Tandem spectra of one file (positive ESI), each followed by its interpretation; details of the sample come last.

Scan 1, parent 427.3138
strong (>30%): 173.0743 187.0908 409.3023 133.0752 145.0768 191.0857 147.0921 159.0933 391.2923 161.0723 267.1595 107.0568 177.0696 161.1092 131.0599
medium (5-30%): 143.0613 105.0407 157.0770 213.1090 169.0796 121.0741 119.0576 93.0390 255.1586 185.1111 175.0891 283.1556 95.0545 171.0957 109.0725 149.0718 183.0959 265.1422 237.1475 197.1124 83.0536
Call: Losses from the precursor: H2O to 409.3023, 2 H2O to 391.2923. Low-mass fragments fit 147.0921 C9H11N2+, 133.0752 C8H9N2+, 131.0599 C8H7N2+. Retention time: 341 s.

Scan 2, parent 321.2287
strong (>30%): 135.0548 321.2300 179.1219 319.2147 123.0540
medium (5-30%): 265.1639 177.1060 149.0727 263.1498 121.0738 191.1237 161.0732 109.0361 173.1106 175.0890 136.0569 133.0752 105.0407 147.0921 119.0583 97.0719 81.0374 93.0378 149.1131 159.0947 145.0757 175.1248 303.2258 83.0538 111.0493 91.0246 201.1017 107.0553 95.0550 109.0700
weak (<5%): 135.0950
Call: Low-mass fragments fit 147.0921 C9H11N2+, 145.0757 C9H9N2+, 133.0752 C8H9N2+. Retention time: 336 s.

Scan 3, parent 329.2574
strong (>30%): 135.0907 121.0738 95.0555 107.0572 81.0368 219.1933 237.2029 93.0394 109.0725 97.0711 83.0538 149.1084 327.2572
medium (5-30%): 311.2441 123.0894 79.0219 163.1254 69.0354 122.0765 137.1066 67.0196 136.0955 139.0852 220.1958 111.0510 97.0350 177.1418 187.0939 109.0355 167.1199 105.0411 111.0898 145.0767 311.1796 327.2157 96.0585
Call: Likely Stanozolol, CC12Cc3c[nH]nc3CC1CCC1C2CCC2(C)C1CCC2(C)O or a close isomer (C21H32N2O, [M+H]+). Much of the strong signal is not assigned to this ion. Retention time: 336 s.

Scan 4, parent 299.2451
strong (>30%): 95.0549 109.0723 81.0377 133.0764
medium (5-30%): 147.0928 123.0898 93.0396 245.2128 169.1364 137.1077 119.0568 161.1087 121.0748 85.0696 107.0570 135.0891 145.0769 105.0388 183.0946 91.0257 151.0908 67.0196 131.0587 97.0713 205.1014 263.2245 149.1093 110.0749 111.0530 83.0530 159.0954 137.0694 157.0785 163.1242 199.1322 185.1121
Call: Losses from the precursor: 3 H2O to 245.2128. Low-mass fragments fit 137.1077 C8H13N2+. Retention time: 338 s.

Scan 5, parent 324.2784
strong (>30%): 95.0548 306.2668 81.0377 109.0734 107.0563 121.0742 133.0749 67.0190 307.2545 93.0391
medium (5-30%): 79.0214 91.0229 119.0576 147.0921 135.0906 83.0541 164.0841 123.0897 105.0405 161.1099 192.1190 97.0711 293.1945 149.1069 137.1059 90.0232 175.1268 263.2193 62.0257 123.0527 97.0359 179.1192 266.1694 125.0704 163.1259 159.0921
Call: Losses from the precursor: H2O to 306.2668. Retention time: 328 s.

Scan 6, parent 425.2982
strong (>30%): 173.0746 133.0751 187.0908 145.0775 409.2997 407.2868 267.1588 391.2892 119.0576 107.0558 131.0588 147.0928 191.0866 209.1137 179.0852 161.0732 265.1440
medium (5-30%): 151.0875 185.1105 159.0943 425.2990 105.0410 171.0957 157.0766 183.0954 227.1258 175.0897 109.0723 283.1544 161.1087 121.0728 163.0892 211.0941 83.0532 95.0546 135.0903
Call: Losses from the precursor: H2O to 407.2868. Retention time: 340 s.

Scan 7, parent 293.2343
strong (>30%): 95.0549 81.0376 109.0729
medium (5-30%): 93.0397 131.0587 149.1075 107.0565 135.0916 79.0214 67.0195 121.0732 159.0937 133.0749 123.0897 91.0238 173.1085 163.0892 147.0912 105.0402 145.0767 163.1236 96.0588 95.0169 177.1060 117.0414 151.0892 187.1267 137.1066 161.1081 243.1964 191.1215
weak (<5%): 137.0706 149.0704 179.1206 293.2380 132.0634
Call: Low-mass fragments fit 149.1075 C9H13N2+, 147.0912 C9H11N2+, 137.1066 C8H13N2+, 135.0916 C8H11N2+. Retention time: 338 s.

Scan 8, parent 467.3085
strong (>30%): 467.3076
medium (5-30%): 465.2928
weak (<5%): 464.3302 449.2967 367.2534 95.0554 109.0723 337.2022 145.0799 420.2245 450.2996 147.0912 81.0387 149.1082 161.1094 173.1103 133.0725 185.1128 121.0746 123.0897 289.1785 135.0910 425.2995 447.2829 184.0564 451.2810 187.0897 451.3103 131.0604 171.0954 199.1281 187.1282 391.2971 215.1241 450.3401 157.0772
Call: Losses from the precursor: H2O to 449.2967. Low-mass fragments fit 147.0912 C9H11N2+, 135.0910 C8H11N2+, 131.0604 C8H7N2+. Retention time: 332 s.

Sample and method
Sample origin: Stereopsis humphreyi
Acquired on: impact HD
Sample metadata: setting: wild collected, mushroom festival, rural; material: mushroom fruiting body tissue; extract: methanol
Project: Mount Pisgah Mushrooms 2019 Samples
